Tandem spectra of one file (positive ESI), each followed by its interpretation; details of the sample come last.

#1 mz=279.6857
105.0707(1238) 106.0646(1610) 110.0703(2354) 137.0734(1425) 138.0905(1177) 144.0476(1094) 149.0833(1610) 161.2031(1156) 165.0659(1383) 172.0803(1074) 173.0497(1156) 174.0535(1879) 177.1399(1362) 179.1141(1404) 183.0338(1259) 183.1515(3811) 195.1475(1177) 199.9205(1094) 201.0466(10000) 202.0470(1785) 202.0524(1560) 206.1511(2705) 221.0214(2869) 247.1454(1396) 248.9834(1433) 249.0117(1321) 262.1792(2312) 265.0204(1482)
No confident formula. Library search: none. The spectrum may be mixed. Retention 561 s. Energy setting: 15.

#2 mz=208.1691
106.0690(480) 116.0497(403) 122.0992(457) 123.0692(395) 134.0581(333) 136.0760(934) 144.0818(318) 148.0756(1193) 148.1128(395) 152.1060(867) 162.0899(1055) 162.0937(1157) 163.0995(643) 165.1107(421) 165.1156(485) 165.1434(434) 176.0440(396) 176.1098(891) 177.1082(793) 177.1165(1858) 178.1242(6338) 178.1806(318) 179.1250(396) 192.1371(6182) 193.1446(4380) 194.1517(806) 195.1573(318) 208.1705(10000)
Best ion formula, uncertain: C13H22NO+. A better scan would help confirm this. Retention 563 s. Energy setting: 15.

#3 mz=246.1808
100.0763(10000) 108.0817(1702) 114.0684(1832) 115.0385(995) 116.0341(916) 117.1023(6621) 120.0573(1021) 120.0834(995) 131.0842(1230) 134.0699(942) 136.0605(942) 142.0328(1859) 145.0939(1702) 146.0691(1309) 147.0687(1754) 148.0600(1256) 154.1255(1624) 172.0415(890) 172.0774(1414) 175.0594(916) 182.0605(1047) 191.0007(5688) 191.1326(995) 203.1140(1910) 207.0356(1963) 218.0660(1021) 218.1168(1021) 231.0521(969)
Best ion formula, uncertain: C11H24N3O3+. This ion alone may not settle the call. Retention 563 s. Energy setting: 15.

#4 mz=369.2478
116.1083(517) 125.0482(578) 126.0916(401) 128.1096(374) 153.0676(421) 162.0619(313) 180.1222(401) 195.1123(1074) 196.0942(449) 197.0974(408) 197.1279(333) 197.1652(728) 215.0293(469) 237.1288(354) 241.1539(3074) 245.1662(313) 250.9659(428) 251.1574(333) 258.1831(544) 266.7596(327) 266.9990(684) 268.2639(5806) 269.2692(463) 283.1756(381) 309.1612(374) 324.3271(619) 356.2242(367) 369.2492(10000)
By mass alone: 116.1083 C6H14NO+. Ranked ion formulas (unconfirmed): C18H33N4O4+, score 0.11. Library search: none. Retention 564 s. Energy setting: 15.

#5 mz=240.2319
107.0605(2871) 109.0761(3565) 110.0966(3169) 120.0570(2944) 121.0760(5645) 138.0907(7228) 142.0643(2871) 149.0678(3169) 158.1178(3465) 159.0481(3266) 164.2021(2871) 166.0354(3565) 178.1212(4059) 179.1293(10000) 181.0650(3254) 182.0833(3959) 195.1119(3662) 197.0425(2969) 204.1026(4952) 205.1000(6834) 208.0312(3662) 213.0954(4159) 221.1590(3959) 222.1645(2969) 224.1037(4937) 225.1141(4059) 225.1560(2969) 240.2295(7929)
By mass alone: 110.0966 C7H12N+. No confident formula. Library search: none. Retention 569 s. Energy setting: 15.

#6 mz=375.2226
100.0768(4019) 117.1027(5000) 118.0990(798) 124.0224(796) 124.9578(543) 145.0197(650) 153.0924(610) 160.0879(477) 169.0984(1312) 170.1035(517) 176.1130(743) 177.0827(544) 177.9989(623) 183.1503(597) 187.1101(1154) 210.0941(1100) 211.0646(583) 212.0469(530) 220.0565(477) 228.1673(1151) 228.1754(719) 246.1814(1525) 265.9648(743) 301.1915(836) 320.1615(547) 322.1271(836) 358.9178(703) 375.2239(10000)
Neutral losses: C5H7NO3 to 246.1814. By mass alone: 153.0924 C9H13O2+, 117.1027 C5H13N2O+, 100.0768 C5H10NO+. No confident formula. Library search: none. Retention 572 s. Energy setting: 15.

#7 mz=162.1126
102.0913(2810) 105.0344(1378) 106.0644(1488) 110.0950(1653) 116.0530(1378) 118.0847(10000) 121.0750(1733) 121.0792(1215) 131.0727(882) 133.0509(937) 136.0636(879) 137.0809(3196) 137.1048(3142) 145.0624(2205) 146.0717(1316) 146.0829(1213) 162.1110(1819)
Best ion formula, uncertain: C7H16NO3+. A better scan would help confirm this. Much of the strong signal is not assigned to this ion. Retention 573 s. Energy setting: 15.

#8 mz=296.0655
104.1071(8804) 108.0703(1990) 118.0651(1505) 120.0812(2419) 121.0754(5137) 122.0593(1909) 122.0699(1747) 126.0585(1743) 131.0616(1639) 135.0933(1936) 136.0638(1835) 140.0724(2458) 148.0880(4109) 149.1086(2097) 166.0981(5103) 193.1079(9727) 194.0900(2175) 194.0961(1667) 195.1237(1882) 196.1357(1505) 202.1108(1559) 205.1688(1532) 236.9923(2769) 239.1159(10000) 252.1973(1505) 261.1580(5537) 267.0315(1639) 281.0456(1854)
Neutral losses: C3H9N to 236.9923. By mass alone: 118.0651 C8H8N+, 104.1071 C5H14NO+. Often a marker: 104.1071 (choline); isomers are possible. No confident formula. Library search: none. Retention 575 s. Energy setting: 15.

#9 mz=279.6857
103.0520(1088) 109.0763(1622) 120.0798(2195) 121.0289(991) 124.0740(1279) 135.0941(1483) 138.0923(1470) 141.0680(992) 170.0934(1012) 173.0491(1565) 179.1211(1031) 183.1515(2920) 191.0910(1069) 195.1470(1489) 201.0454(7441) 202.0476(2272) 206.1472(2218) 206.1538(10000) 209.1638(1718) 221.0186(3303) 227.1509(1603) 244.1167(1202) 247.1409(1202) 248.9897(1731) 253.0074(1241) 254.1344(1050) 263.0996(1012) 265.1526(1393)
Reads as multiply charged ion. This ion alone may not settle the call. The spectrum may be mixed. Retention 576 s. Energy setting: 15.

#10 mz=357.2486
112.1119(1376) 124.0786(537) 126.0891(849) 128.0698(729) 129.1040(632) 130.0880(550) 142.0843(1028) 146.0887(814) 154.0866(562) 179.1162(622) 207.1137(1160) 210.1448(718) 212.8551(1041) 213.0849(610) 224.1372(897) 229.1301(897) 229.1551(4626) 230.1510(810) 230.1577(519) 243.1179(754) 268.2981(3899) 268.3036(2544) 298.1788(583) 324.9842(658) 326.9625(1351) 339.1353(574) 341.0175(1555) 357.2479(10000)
By mass alone: 112.1119 C7H14N+. No confident formula. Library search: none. Retention 578 s. Energy setting: 15.

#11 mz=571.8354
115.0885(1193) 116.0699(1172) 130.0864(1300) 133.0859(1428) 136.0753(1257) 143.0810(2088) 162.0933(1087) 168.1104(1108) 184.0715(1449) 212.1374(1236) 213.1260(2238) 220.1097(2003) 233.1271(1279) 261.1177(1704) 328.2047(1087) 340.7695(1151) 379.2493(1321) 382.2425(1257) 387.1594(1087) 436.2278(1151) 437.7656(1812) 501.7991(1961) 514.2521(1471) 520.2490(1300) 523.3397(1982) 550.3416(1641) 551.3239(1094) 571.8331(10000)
Reads as multiply charged ion. This ion alone may not settle the call. The spectrum may be mixed. Retention 578 s. Energy setting: 15.

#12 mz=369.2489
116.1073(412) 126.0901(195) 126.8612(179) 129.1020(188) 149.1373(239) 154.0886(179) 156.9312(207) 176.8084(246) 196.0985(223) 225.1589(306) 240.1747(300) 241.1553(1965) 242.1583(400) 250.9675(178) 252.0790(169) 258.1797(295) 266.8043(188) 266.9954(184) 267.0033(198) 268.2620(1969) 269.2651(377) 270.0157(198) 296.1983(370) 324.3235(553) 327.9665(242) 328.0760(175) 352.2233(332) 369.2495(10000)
Neutral losses: NH3 to 352.2233. Ranked ion formulas (unconfirmed): C18H33N4O4+, score 0.78. Top candidate: [M+H]+ of C18H32N4O4. Assuming C18H33N4O4+: peaks explained: 352.2233 C18H30N3O4+, 296.1983 C15H26N3O3+, 258.1797 C12H24N3O3+, 241.1553 C12H21N2O3+, 240.1747 C17H22N+, 225.1589 C12H21N2O2+, 196.0985 C10H14NO3+, 129.1020 C6H13N2O+, 116.1073 C6H14NO+. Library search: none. Retention 580 s. Energy setting: 15.

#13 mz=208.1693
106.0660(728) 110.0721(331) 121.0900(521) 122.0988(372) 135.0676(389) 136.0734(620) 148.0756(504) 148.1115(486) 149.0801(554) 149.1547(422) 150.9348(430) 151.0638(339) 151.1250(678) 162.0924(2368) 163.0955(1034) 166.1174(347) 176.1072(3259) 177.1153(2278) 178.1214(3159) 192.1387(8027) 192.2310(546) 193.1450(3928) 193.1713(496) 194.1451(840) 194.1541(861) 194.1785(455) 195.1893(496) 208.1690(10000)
Best ion formula, uncertain: C13H22NO+. A better scan would help confirm this. Retention 580 s. Energy setting: 15.

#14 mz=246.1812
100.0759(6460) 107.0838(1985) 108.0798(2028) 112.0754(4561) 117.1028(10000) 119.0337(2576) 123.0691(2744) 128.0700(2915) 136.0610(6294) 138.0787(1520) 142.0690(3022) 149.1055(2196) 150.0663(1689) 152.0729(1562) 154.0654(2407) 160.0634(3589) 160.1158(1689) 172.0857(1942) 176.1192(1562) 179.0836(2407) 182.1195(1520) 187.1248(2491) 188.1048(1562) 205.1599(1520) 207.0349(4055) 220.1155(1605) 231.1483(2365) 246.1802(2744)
By mass alone: 117.1028 C5H13N2O+. No confident formula. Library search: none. Retention 581 s. Energy setting: 15.

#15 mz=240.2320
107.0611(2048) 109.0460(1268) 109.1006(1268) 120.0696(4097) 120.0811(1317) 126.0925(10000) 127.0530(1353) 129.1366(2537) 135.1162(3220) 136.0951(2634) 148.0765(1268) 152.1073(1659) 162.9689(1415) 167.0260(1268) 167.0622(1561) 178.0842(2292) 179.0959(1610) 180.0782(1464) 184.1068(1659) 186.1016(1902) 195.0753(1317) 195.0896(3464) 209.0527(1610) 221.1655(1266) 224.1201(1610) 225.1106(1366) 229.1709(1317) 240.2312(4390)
Best ion formula, uncertain: C15H30NO+. Much of the strong signal is not assigned to this ion. Retention 585 s. Energy setting: 15.

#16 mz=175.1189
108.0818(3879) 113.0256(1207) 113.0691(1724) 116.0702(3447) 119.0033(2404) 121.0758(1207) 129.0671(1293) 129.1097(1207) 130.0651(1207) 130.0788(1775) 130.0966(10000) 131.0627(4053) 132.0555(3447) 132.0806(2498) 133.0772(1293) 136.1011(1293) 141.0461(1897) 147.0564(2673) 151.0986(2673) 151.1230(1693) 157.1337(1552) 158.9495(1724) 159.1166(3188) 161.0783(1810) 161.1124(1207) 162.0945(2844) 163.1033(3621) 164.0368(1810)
[M+H]+ of C6H14N4O2; best candidate, uncertain: Arginine, NC(N)=NCCCC(N)C(=O)O. Much of the strong signal is not assigned to this ion. Retention 591 s. Energy setting: 15.

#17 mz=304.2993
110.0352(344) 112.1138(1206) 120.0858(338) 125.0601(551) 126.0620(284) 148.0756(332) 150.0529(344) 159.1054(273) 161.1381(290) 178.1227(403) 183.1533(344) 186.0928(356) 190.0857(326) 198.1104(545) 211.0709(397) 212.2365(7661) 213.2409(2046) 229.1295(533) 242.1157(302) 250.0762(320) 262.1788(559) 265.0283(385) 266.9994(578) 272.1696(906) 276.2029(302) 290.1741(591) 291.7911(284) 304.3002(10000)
Tentatively Benzododecinium, CCCCCCCCCCCC[N+](C)(C)Cc1ccccc1 or a related isomer (C21H38N, [M]+). Likely class: Benzene and substituted derivatives. Retention 593 s. Energy setting: 15.
Possible structures for C21H38N [M]+ (probability): 56% Benzododecinium, CCCCCCCCCCCC[N+](C)(C)Cc1ccccc1 | 44% other
Peak assignments: 212.2365: C14H30N+ | 304.3002: precursor

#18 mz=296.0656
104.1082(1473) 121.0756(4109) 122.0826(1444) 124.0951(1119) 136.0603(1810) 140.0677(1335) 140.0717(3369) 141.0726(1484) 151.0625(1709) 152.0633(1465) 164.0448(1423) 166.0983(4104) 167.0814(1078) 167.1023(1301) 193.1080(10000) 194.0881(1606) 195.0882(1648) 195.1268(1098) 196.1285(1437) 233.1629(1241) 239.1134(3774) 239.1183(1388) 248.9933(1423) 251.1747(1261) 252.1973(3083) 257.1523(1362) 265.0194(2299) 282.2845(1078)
Best ion formula, uncertain: C8H20KNO6P+. This ion alone may not settle the call. Retention 594 s. Energy setting: 15.

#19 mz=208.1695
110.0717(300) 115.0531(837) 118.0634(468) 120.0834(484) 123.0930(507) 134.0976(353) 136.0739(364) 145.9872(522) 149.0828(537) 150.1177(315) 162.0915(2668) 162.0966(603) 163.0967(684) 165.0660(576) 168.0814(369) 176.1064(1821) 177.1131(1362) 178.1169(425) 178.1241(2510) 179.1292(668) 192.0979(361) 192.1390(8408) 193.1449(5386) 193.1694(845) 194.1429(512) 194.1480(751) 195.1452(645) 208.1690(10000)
Best ion formula, uncertain: C13H22NO+. A better scan would help confirm this. Retention 598 s. Energy setting: 15.

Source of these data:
MS platform: Waters SYNAPT G2-S
